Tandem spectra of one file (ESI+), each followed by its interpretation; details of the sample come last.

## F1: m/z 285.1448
285.146 100 C13H21N2O5+ (precursor)
197.092 17 C9H13N2O3+ (C4H8O2 lost)
245.113 16 C10H17N2O5+ (C3H4 lost)
270.121 10 C12H18N2O5+•
241.082 9 C10H13N2O5+ (C3H8 lost)
267.135 9 C13H19N2O4+ (H2O lost)
268.117 8
226.130 7
239.104 6
267.098 6
240.120 4
250.071 4
222.076 4 C11H12NO4+ (C2H9NO lost)
124.076 4 C7H10NO+ (C6H11NO4 lost)
240.086 3 C11H14NO5+ (C2H7N lost)
225.125 3
211.108 3 C10H15N2O3+ (C3H6O2 lost)
119.086 3 C9H11+ (C4H10N2O5 lost)
281.186 3
227.148 3
152.071 3 C8H10NO2+ (C5H11NO3 lost)
250.109 3
182.081 3 C9H12NO3+ (C4H9NO2 lost)
268.083 3
225.087 3 C10H13N2O4+ (C3H8O lost)
222.113 3 C12H16NO3+ (CH5NO2 lost)
186.100 3
178.087 3 C10H12NO2+ (C3H9NO3 lost)
195.113 3 C10H15N2O2+ (C3H6O3 lost)
209.092 3 C10H13N2O3+ (C3H8O2 lost)
135.081 2 C9H11O+ (C4H10N2O4 lost)
223.109 2 C11H15N2O3+ (C2H6O2 lost)
168.066 2 C8H10NO3+ (C5H11NO2 lost)
194.082 2 C10H12NO3+ (C3H9NO2 lost)
138.092 2 C8H12NO+ (C5H9NO4 lost)
98.060 2 C5H8NO+ (C8H13NO4 lost)
Assignment: Likely formula C13H20N2O5 ([M+H]+, ion C13H21N2O5+). Likely class: Carboxylic acids and derivatives. Estimated probability 0.88. Retention 1.8 min.
Structure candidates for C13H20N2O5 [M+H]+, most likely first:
Palythene, CC=CNC1=C(OC)C(=NCC(=O)O)CC(O)(CO)C1, p=0.22
none of these, p=0.78

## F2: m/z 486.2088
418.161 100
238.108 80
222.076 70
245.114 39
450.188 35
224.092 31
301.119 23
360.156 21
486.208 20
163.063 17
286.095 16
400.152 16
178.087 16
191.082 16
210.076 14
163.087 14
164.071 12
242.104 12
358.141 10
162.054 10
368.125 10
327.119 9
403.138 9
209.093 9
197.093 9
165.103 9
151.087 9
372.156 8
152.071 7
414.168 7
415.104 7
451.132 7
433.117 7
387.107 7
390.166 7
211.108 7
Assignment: Precursor loses 2 H2O to 450.188. Low-mass fragments fit 165.103 C9H13N2O+, 152.071 C8H10NO2+, 151.087 C8H11N2O+. Retention 1.1 min.

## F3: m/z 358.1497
323.114 100
341.126 81
305.103 69 C16H17O6+ (2 H2O + NH3 lost)
277.108 61 C15H17O5+ (CH7NO3 lost)
259.097 41 C15H15O4+ (CH9NO4 lost)
195.123 37 C8H19O5+ (C8H5NO3 lost)
323.077 35
231.101 35 C14H15O3+ (C2H9NO5 lost)
295.120 29
287.092 26 C16H15O5+ (H9NO3 lost)
305.139 26
340.141 25
340.102 25
217.086 23 C13H13O3+ (C3H11NO5 lost)
189.091 21 C12H13O2+ (C4H11NO6 lost)
295.082 20 C14H15O7+ (C2H9NO lost)
213.091 19 C14H13O2+ (C2H11NO6 lost)
215.107 19 C14H15O2+ (C2H9NO6 lost)
294.098 19 C14H16NO6+ (C2H8O2 lost)
277.071 17 C14H13O6+ (C2H11NO2 lost)
323.150 17
175.075 17 C11H11O2+ (C5H13NO6 lost)
341.087 17
305.066 17
322.093 17
263.092 16 C14H15O5+ (C2H9NO3 lost)
203.107 16 C13H15O2+ (C3H9NO6 lost)
245.080 15 C14H13O4+ (C2H11NO4 lost)
191.107 15 C12H15O2+ (C4H9NO6 lost)
177.091 15 C11H13O2+ (C5H11NO6 lost)
89.060 15 C4H9O2+
249.113 15 C14H17O4+ (C2H7NO4 lost)
287.128 15
231.066 14 C13H11O4+ (C3H13NO4 lost)
205.086 14 C12H13O3+ (C4H11NO5 lost)
249.075 14 C13H13O5+ (C3H11NO3 lost)
Assignment: Likely formula C16H20O8 ([M+NH4]+, ion C16H24NO8+). Estimated probability 0.97. Retention 2.5 min.

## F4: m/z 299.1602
299.160 100 C14H23N2O5+ (precursor)
281.112 18
282.097 17
255.097 11 C11H15N2O5+ (C3H8 lost)
236.091 9 C12H14NO4+ (C2H9NO lost)
253.120 9
284.138 9 C13H20N2O5+•
254.103 8 C12H16NO5+ (C2H7N lost)
282.134 8 C14H20NO5+ (NH3 lost)
264.086 8
281.149 6
267.098 6
239.104 5 C11H15N2O4+ (C3H8O lost)
124.076 5 C7H10NO+ (C7H13NO4 lost)
178.087 5 C10H12NO2+ (C4H11NO3 lost)
192.102 4 C11H14NO2+ (C3H9NO3 lost)
264.124 4 C14H18NO4+ (H2O + NH3 lost)
221.093 4 C11H13N2O3+ (C3H10O2 lost)
237.124 4 C12H17N2O3+ (C2H6O2 lost)
194.081 4 C10H12NO3+ (C4H11NO2 lost)
253.155 4 C13H21N2O3+ (CH2O2 lost)
225.122 4
164.107 4 C10H14NO+ (C4H9NO4 lost)
190.086 4 C11H12NO2+ (C3H11NO3 lost)
222.075 4
164.070 4 C9H10NO2+ (C5H13NO3 lost)
152.070 4 C8H10NO2+ (C6H13NO3 lost)
140.070 4 C7H10NO2+ (C7H13NO3 lost)
254.140 3
84.081 3 C5H10N+
189.090 3 C12H13O2+ (C2H10N2O3 lost)
223.107 3 C11H15N2O3+ (C3H8O2 lost)
182.081 3 C9H12NO3+ (C5H11NO2 lost)
145.100 3 C11H13+ (C3H10N2O5 lost)
224.115 3 C11H16N2O3+•
218.080 3
Assignment: Composition C14H23N2O5+; not identified further. Estimated probability 0.91. Retention 2.1 min.

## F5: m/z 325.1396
325.141 100 C15H21N2O6+ (precursor)
307.129 35 C15H19N2O5+ (H2O lost)
307.092 19
308.116 15
209.117 11 C12H17O3+ (C3H4N2O3 lost)
279.134 9 C14H19N2O4+ (CH2O2 lost)
251.139 9 C13H19N2O3+ (C2H2O3 lost)
237.109 8 C8H17N2O6+ (C7H4 lost)
289.117 8
279.097 7 C13H15N2O5+ (C2H6O lost)
310.151 7
266.164 6
263.103 6 C13H15N2O4+ (C2H6O2 lost)
290.105 6
265.119 6 C13H17N2O4+ (C2H4O2 lost)
262.108 5 C14H16NO4+ (CH5NO2 lost)
307.166 5
289.081 5
293.115 5
261.123 5 C14H17N2O3+ (CH2O2 + H2O lost)
124.076 5 C7H10NO+
85.029 4 C4H5O2+
218.081 4 C12H12NO3+ (C3H9NO3 lost)
152.071 4 C8H10NO2+ (C7H11NO4 lost)
261.086 4
263.140 4 C14H19N2O3+ (CH2O3 lost)
110.060 4 C6H8NO+
168.066 4 C8H10NO3+ (C7H11NO3 lost)
190.087 4 C11H12NO2+ (C4H9NO4 lost)
244.097 4 C14H14NO3+ (CH7NO3 lost)
275.102 4 C14H15N2O4+ (CH6O2 lost)
220.097 3 C12H14NO3+ (C3H7NO3 lost)
140.071 3 C7H10NO2+ (C8H11NO4 lost)
101.060 3 C5H9O2+
136.076 3 C8H10NO+ (C7H11NO5 lost)
98.060 3 C5H8NO+
Assignment: Likely formula C15H20N2O6 ([M+H]+, ion C15H21N2O6+). Estimated probability 0.82. Retention 1.3 min.

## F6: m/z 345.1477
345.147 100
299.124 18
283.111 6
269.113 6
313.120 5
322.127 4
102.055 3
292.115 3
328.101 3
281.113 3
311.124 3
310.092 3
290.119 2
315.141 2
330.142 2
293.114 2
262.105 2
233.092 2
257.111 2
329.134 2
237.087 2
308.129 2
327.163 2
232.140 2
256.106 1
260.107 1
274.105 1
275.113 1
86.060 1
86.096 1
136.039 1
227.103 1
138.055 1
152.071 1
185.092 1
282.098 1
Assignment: Precursor loses CH4O to 313.120. Low-mass fragments fit 152.071 C8H10NO2+, 138.055 C7H8NO2+, 136.039 C7H6NO2+, 102.055 C4H8NO2+, 86.096 C5H12N+, 86.060 C4H8NO+. Retention 1.0 min.

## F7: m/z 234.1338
110.060 100 C6H8NO+ (C4H12O4 lost)
202.108 99 C9H16NO4+ (CH4O lost)
128.071 90 C6H10NO2+ (C4H10O3 lost)
152.071 75 C8H10NO2+ (C2H10O3 lost)
111.044 45 C6H7O2+ (C4H13NO3 lost)
142.086 39 C7H12NO2+ (C3H8O3 lost)
114.055 33 C5H8NO2+ (C5H12O3 lost)
170.081 29 C8H12NO3+ (C2H8O2 lost)
87.044 27 C4H7O2+ (C6H13NO3 lost)
83.049 27 C5H7O+ (C5H13NO4 lost)
125.060 25 C7H9O2+ (C3H11NO3 lost)
199.097 25 C10H15O4+ (H2O + NH3 lost)
184.097 24 C9H14NO3+ (CH6O2 lost)
86.060 23 C4H8NO+ (C6H12O4 lost)
160.097 22 C7H14NO3+ (C3H6O2 lost)
116.071 22 C5H10NO2+ (C5H10O3 lost)
217.109 19
143.070 17 C7H11O3+ (C3H9NO2 lost)
100.076 16 C5H10NO+ (C5H10O4 lost)
155.070 15 C8H11O3+ (C2H9NO2 lost)
101.060 15 C5H9O2+ (C5H11NO3 lost)
174.112 14 C8H16NO3+ (C2H4O2 lost)
84.045 13 C4H6NO+ (C6H14O4 lost)
140.071 13 C7H10NO2+ (C3H10O3 lost)
126.055 12 C6H8NO2+ (C4H12O3 lost)
99.044 12 C5H7O2+ (C5H13NO3 lost)
173.082 12 C8H13O4+ (C2H7NO lost)
115.075 11 C6H11O2+ (C4H9NO3 lost)
144.066 11 C6H10NO3+ (C4H10O2 lost)
98.060 11 C5H8NO+ (C5H12O4 lost)
124.076 11 C7H10NO+ (C3H10O4 lost)
136.062 11 C4H10NO4+ (C6H10O lost)
181.086 10 C10H13O3+ (2 H2O + NH3 lost)
113.060 10 C6H9O2+ (C4H11NO3 lost)
112.076 10 C6H10NO+ (C4H10O4 lost)
111.081 10 C7H11O+ (C3H9NO4 lost)
Assignment: [M+H]+ of C10H19NO5; a weak lead is N-(4-hydroxy-5,6-dimethoxy-2-methyloxan-3-yl)acetamide, COC1OC(C)C(NC(C)=O)C(O)C1OC or something close to it. Likely class: Organooxygen compounds. Estimated probability 0.50. Retention 2.4 min.

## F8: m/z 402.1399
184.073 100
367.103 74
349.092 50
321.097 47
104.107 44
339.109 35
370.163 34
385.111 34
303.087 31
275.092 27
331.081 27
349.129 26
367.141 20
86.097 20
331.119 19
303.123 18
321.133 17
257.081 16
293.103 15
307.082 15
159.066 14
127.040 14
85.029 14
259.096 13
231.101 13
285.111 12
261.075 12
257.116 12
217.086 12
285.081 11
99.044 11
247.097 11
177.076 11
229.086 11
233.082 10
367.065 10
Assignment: Precursor loses H2O + NH3 to 367.103. Candidate ion formulas, none certain: C17H24NO10+, score 0.87. Assuming C17H24NO10+: fragments: 367.103 C17H19O9+, 349.092 C17H17O8+, 339.109 C16H19O8+, 331.081 C17H15O7+, 321.097 C16H17O7+, 307.082 C15H15O7+, 303.087 C16H15O6+, 293.103 C15H17O6+, 275.092 C15H15O5+, 259.096 C15H15O4+, 257.081 C15H13O4+, 247.097 C14H15O4+, 233.082 C13H13O4+, 229.086 C14H13O3+, 217.086 C13H13O3+, 177.076 C7H13O5+, 159.066 C7H11O4+, 127.040 C6H7O3+, 99.044 C5H7O2+, 85.029 C4H5O2+. Retention 2.1 min.

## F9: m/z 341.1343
341.135 100 C15H21N2O7+ (precursor)
324.109 80
323.124 75 C15H19N2O6+ (H2O lost)
278.102 38
306.099 35
305.112 29
295.129 27 C14H19N2O5+ (CH2O2 lost)
324.149 19
323.162 19
296.112 18
277.116 17
260.092 16 C14H14NO4+ (CH7NO3 lost)
234.113 16 C13H16NO3+ (C2H5NO4 lost)
124.076 16 C7H10NO+
309.109 15 C14H17N2O6+ (CH4O lost)
279.134 14 C14H19N2O4+ (CH2O3 lost)
263.103 13 C13H15N2O4+ (C2H6O3 lost)
281.114 13 C13H17N2O5+ (C2H4O2 lost)
152.070 12 C8H10NO2+ (C7H11NO5 lost)
306.137 11
250.108 11 C13H16NO4+ (C2H5NO3 lost)
173.096 10 C12H13O+ (C3H8N2O6 lost)
323.086 10
190.086 10 C11H12NO2+ (C4H9NO5 lost)
110.060 10 C6H8NO+
154.086 10 C8H12NO2+ (C7H9NO5 lost)
291.098 10 C14H15N2O5+ (CH6O2 lost)
259.100 10
232.097 10 C13H14NO3+ (C2H7NO4 lost)
220.097 9 C12H14NO3+ (C3H7NO4 lost)
288.088 9 C15H14NO5+ (2 H2O + NH3 lost)
204.102 9 C12H14NO2+ (C3H7NO5 lost)
136.076 9 C8H10NO+
138.055 9 C7H8NO2+
309.146 9
216.103 9 C13H14NO2+ (C2H7NO5 lost)
Assignment: Composition C15H21N2O7+; not identified further. Estimated probability 0.99. Retention 2.2 min.

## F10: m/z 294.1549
221.117 100
262.129 73 C11H20NO6+ (CH4O lost)
244.118 43 C11H18NO5+ (CH6O2 lost)
203.107 42
128.071 32 C6H10NO2+ (C6H14O5 lost)
84.081 31 C5H10N+
161.096 31 C11H13O+ (CH11NO6 lost)
111.044 28 C6H7O2+ (C6H17NO5 lost)
134.081 19 C5H12NO3+ (C7H12O4 lost)
83.049 17 C5H7O+
129.055 16 C6H9O3+ (C6H15NO4 lost)
165.055 16 C9H9O3+ (C3H15NO4 lost)
146.081 14 C6H12NO3+ (C6H12O4 lost)
85.029 14 C4H5O2+
277.118 14
138.055 13 C7H8NO2+ (C5H16O5 lost)
144.066 11 C6H10NO3+ (C6H14O4 lost)
175.112 10
126.055 9 C6H8NO2+ (C6H16O5 lost)
84.045 9 C4H6NO+
110.060 9 C6H8NO+ (C6H16O6 lost)
184.097 8 C9H14NO3+ (C3H10O4 lost)
226.108 8 C11H16NO4+ (CH8O3 lost)
179.107 8 C11H15O2+ (CH9NO5 lost)
212.092 8 C10H14NO4+ (C2H10O3 lost)
134.060 8 C8H8NO+ (C4H16O6 lost)
152.071 7 C8H10NO2+ (C4H14O5 lost)
116.071 7 C5H10NO2+ (C7H14O5 lost)
168.066 7
82.065 7 C5H8N+
160.098 7 C7H14NO3+ (C5H10O4 lost)
124.076 7 C7H10NO+ (C5H14O6 lost)
139.039 7 C7H7O3+ (C5H17NO4 lost)
86.060 7 C4H8NO+
97.029 7 C5H5O2+ (C7H19NO5 lost)
98.060 6 C5H8NO+ (C7H16O6 lost)
Assignment: Likely formula C12H23NO7 ([M+H]+, ion C12H24NO7+). Estimated probability 0.76. Retention 1.0 min.

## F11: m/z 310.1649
310.165 100 C16H24NO5+ (precursor)
293.113 10
265.118 6
292.122 6
127.039 5 C6H7O3+ (C10H17NO2 lost)
99.044 3 C5H7O2+
88.112 3 C5H14N+
97.028 3 C5H5O2+
88.040 3 C3H6NO2+
111.044 3 C6H7O2+ (C10H17NO3 lost)
293.146 3
85.029 3 C4H5O2+
265.180 2
192.102 2 C11H14NO2+ (C5H10O3 lost)
83.049 2 C5H7O+
250.144 2 C14H20NO3+ (C2H4O2 lost)
250.113 2
87.044 2 C4H7O2+
98.060 2 C5H8NO+
265.085 2
124.076 2 C7H10NO+ (C9H14O4 lost)
246.076 2
218.082 2
232.097 2 C13H14NO3+ (C3H10O2 lost)
252.124 2 C13H18NO4+ (C3H6O lost)
165.091 2 C10H13O2+ (C6H11NO3 lost)
264.087 2
264.134 2
95.049 2 C6H7O+
292.085 2
265.155 2
220.097 2 C12H14NO3+ (C4H10O2 lost)
110.060 2 C6H8NO+
208.134 2 C12H18NO2+ (C4H6O3 lost)
127.058 2
275.104 2
Assignment: Best ion formula, uncertain: C16H24NO5+. Another ion of the same compound would help confirm this. Estimated probability 0.79. Retention 1.3 min.

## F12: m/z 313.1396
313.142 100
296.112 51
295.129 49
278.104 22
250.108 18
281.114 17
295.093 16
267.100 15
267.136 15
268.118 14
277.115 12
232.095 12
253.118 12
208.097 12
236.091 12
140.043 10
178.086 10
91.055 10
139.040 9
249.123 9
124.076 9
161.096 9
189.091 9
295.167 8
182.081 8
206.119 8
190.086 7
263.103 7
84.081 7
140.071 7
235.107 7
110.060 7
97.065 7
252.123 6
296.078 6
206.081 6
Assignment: Precursor loses H2O to 295.129, CH4O to 281.114, CH3NO to 268.118, C2H4O2 to 253.118. Low-mass fragments fit 140.071 C7H10NO2+, 124.076 C7H10NO+, 110.060 C6H8NO+, 97.065 C6H9O+, 91.055 C7H7+, 84.081 C5H10N+. Possible markers: 91.055 (benzyl or tropylium). Retention 2.2 min.

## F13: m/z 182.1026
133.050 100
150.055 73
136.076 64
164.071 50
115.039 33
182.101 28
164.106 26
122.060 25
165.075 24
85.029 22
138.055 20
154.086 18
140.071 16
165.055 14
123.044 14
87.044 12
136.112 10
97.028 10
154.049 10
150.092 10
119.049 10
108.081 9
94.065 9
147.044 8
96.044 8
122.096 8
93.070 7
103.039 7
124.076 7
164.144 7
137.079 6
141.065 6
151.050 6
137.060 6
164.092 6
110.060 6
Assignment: Likely formula C6H12O5 ([M+NH4]+, ion C6H16NO5+). Retention 1.0 min.

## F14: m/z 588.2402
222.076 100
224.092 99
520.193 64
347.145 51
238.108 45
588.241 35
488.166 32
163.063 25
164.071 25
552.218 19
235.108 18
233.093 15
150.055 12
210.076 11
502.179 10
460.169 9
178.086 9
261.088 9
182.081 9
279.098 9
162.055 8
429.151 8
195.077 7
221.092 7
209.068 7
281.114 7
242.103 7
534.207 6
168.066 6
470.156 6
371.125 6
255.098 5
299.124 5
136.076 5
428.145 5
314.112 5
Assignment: Low-mass fragments fit 168.066 C8H10NO3+, 136.076 C8H10NO+. Candidate ion formulas, none certain: C25H38N3O13+, score 0.16. Retention 1.9 min.

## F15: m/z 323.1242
323.124 100 C15H19N2O6+ (precursor)
305.114 36 C15H17N2O5+ (H2O lost)
305.150 16
277.118 13 C14H17N2O4+ (CH2O2 lost)
291.098 12 C14H15N2O5+ (CH4O lost)
306.098 11 C15H16NO6+ (NH3 lost)
306.141 8
261.123 8 C14H17N2O3+ (CH2O3 lost)
246.098 7 C10H16NO6+ (C5H3N lost)
111.044 7 C6H7O2+
287.102 7 C15H15N2O4+ (2 H2O lost)
259.109 6 C14H15N2O3+ (CH2O2 + H2O lost)
263.103 6 C13H15N2O4+ (C2H4O2 lost)
85.029 5 C4H5O2+
118.086 5 C5H12NO2+
305.076 5
83.049 5 C5H7O+
228.088 5 C10H14NO5+ (C5H5NO lost)
126.055 5 C6H8NO2+ (C9H11NO4 lost)
138.055 4 C7H8NO2+ (C8H11NO4 lost)
291.132 4
158.081 4 C7H12NO3+ (C8H7NO3 lost)
168.066 4 C8H10NO3+ (C7H9NO3 lost)
243.114 4 C14H15N2O2+ (CH4O4 lost)
278.102 4 C14H16NO5+ (CH3NO lost)
110.060 4 C6H8NO+
234.113 4 C13H16NO3+ (C2H3NO3 lost)
277.153 4
279.135 3 C14H19N2O4+ (CO2 lost)
233.130 3
273.122 3
129.055 3 C6H9O3+ (C9H10N2O3 lost)
98.060 3 C5H8NO+
99.044 3 C5H7O2+
87.044 3 C4H7O2+
124.076 3 C7H10NO+ (C8H9NO5 lost)
Assignment: Best ion formula, uncertain: C15H19N2O6+. Estimated probability 0.73. Retention 1.7 min.

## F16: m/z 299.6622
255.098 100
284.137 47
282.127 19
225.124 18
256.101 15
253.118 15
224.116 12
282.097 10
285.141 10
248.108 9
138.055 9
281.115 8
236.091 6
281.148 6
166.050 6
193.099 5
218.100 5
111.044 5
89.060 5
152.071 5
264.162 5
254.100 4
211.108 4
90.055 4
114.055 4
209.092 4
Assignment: No confident match or formula. Retention 1.6 min.

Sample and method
Source given for the study: Ocean Environmental Samples
MS platform: Q Exactive
Study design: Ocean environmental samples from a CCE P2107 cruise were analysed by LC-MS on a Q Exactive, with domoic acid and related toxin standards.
Setting: ocean, CCE P2107 cruise
Method: Q Exactive
Dataset: 220420 CCEP2107JA EnvMetabOrbi
